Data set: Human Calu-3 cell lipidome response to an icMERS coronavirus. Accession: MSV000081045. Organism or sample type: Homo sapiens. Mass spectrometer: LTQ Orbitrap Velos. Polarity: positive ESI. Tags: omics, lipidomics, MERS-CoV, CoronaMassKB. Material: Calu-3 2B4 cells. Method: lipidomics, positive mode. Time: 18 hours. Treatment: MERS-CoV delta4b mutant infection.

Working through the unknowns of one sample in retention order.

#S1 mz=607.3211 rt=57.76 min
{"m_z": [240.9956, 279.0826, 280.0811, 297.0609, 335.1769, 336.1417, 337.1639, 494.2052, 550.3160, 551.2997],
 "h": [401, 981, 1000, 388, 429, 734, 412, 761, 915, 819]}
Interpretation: Best ion formula, uncertain: C33H51O6P2+. The selected precursor is its M+2 isotope peak.

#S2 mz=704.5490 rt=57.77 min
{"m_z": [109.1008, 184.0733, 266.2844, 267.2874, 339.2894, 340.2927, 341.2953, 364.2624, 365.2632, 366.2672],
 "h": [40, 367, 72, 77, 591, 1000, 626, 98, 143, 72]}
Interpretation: Best ion formula, uncertain: C39H77NO7P+. The selected precursor is its M+2 isotope peak.

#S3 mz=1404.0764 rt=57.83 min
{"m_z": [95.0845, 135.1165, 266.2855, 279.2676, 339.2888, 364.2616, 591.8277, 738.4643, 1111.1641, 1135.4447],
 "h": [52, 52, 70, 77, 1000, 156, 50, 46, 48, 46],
 "ann": ["", "C10H15+", "", "C19H35O+", "C21H39O3+", "C18H39NO4P+", "", "", "", ""]}
Interpretation: Likely the lipid PE O-34:2 (C39H76NO7P, [2M+H]+). This ion alone may not settle the call.

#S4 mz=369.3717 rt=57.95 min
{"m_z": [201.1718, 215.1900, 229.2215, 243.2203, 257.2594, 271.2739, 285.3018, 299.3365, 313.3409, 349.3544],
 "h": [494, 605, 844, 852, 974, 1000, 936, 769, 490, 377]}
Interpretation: Best ion formula, uncertain: C24H49O2+. A better scan would help confirm this. Much of the strong signal is not assigned to this ion.

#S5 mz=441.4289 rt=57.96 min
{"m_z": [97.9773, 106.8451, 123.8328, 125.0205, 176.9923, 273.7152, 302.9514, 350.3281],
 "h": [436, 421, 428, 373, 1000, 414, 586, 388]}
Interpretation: Best ion formula, uncertain: C28H57O3+. This ion alone may not settle the call.

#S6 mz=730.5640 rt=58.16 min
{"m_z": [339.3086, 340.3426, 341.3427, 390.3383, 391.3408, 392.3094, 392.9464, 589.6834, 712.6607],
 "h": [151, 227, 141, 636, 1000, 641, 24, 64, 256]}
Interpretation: Best ion formula, uncertain: C41H79NO7P+. The selected precursor is its M+2 isotope peak.

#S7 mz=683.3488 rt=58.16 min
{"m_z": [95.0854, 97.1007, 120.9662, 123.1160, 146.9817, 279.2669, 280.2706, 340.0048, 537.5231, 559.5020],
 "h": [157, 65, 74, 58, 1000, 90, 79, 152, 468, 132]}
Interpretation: By mass alone: 97.1007 C7H13+, 95.0854 C7H11+. No confident formula. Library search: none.

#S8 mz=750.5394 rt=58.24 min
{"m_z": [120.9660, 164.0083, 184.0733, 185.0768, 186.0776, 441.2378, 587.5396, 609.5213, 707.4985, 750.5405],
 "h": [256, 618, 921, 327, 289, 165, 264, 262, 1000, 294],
 "ann": ["", "C2H8NNaO4P+", "", "", "", "C21H39NaO6P+", "C39H71O3+", "C39H70NaO3+", "C39H73NaO7P+ loss of C2H5N", "C41H78NNaO7P+ precursor"]}
Interpretation: Best ion formula, uncertain: C41H78NNaO7P+. Class: Glycerophospholipids. A better scan would help confirm this.

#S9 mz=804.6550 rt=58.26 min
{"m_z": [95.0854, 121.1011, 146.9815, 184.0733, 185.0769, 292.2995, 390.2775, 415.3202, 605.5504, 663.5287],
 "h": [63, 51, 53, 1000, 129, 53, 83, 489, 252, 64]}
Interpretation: By mass alone: 121.1011 C9H13+, 95.0854 C7H11+. No confident formula. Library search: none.

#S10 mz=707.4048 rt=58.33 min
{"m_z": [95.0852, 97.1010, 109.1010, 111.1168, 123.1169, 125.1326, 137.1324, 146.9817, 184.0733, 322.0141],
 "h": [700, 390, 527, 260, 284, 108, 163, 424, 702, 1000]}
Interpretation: By mass alone: 137.1324 C10H17+, 125.1326 C9H17+, 123.1169 C9H15+, 111.1168 C8H15+, 109.1010 C8H13+, 97.1010 C7H13+, 95.0852 C7H11+. No confident formula. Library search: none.

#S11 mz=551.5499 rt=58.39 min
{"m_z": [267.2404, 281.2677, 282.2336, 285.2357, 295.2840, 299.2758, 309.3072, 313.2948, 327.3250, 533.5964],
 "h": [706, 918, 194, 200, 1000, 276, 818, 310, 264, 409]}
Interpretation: The ion is C35H71N2O2+. A better scan would help confirm this. Much of the strong signal is not assigned to this ion.

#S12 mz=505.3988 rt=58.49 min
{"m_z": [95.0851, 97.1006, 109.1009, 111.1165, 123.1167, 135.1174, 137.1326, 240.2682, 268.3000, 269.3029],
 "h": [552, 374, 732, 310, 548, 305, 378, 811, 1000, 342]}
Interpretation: Tentative formulas, best first: C30H53N2O4+, score 0.65. Top candidate: [M+H]+ of C30H52N2O4. If C30H53N2O4+: fragments: 268.3000 C18H38N+, 240.2682 C16H34N+, 137.1326 C10H17+, 135.1174 C10H15+, 123.1167 C9H15+, 111.1165 C8H15+, 109.1009 C8H13+, 97.1006 C7H13+, 95.0851 C7H11+. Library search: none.

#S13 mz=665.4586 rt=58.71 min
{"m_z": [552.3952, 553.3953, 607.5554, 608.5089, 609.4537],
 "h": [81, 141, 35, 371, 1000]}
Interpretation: The ion is C42H64O4P+. The selected precursor is its M+2 isotope peak.

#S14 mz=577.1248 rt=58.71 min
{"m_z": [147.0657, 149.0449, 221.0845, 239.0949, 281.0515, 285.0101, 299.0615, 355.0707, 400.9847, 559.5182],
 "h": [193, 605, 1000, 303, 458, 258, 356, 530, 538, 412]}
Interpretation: No confident formula. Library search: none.

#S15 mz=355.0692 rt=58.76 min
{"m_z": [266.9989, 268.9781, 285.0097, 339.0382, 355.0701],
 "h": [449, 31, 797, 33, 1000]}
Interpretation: Reads as siloxane background ion.

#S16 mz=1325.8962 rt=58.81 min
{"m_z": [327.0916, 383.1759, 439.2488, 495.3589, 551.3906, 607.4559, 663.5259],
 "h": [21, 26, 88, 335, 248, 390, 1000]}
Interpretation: The ion is C84H127O8P2+. This ion alone may not settle the call. Much of the strong signal is not assigned to this ion.

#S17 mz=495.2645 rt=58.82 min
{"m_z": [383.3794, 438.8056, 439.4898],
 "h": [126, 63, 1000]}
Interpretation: The ion is C30H40O4P+. A better scan would help confirm this. Much of the strong signal is not assigned to this ion.

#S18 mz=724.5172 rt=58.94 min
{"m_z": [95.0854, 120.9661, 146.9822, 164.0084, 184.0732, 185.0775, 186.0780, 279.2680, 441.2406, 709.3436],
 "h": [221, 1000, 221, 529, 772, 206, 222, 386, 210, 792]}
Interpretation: By mass alone: 95.0854 C7H11+. No confident formula. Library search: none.

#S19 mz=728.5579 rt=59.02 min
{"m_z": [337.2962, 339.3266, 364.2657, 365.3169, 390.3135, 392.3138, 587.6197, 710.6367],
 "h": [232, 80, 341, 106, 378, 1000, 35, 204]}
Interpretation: Best ion formula, uncertain: C41H79NO7P+. A better scan would help confirm this.

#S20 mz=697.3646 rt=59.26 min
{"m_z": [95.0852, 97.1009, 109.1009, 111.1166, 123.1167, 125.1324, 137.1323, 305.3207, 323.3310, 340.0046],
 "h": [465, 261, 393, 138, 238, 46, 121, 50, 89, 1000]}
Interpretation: By mass alone: 137.1323 C10H17+, 123.1167 C9H15+, 111.1166 C8H15+, 109.1009 C8H13+, 97.1009 C7H13+, 95.0852 C7H11+. No confident formula. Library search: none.

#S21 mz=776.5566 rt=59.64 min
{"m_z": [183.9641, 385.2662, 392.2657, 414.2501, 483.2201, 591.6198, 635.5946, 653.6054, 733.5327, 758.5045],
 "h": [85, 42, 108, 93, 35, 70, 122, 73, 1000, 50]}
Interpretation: Best ion formula, uncertain: C45H79NO7P+. A better scan would help confirm this. Much of the strong signal is not assigned to this ion.

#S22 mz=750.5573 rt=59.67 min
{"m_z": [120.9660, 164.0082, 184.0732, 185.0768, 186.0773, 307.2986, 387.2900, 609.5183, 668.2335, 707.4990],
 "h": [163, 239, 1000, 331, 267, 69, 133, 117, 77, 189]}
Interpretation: No confident formula. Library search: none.

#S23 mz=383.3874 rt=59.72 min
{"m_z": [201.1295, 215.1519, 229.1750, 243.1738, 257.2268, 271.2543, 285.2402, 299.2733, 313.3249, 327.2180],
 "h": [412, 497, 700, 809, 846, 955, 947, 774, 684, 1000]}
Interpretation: Best ion formula, uncertain: C25H51O2+. A better scan would help confirm this. Much of the strong signal is not assigned to this ion.

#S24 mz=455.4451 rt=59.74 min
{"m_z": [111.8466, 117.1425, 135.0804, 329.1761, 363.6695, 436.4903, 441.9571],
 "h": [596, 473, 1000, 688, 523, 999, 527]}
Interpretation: Best ion formula, uncertain: C29H59O3+. A better scan would help confirm this.

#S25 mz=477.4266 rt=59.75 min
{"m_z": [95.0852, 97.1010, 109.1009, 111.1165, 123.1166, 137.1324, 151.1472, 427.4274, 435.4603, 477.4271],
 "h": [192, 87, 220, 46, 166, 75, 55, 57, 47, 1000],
 "ann": ["C7H11+", "C7H13+", "C8H13+", "C8H15+", "C9H15+", "C10H17+", "C11H19+", "", "", "C29H58NaO3+ precursor"]}
Interpretation: Best ion formula, uncertain: C29H58NaO3+. This ion alone may not settle the call.

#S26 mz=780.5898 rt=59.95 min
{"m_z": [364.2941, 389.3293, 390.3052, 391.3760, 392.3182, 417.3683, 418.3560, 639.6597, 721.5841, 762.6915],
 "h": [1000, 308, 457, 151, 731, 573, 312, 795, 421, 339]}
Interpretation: Best ion formula, uncertain: C45H83NO7P+.

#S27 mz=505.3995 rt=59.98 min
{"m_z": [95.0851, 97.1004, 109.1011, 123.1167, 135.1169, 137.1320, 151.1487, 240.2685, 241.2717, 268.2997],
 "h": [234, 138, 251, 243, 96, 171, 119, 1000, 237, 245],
 "ann": ["C7H11+", "C7H13+", "C8H13+", "C9H15+", "C10H15+", "C10H17+", "C11H19+", "C16H34N+", "", "C18H38N+"]}
Interpretation: Best ion formula, uncertain: C30H53N2O4+. A better scan would help confirm this.

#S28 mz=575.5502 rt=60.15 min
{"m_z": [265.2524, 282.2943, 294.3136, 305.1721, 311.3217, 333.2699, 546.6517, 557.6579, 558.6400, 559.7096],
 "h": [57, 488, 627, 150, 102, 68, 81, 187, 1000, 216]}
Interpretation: The ion is C37H71N2O2+. A better scan would help confirm this. Much of the strong signal is not assigned to this ion.

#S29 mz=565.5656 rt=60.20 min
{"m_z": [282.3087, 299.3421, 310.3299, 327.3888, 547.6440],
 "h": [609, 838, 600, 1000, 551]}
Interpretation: Best ion formula, uncertain: C36H73N2O2+. A better scan would help confirm this.

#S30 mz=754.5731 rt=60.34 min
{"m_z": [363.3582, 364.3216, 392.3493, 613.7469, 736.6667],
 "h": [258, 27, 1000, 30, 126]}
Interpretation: The ion is C43H81NO7P+. A better scan would help confirm this.
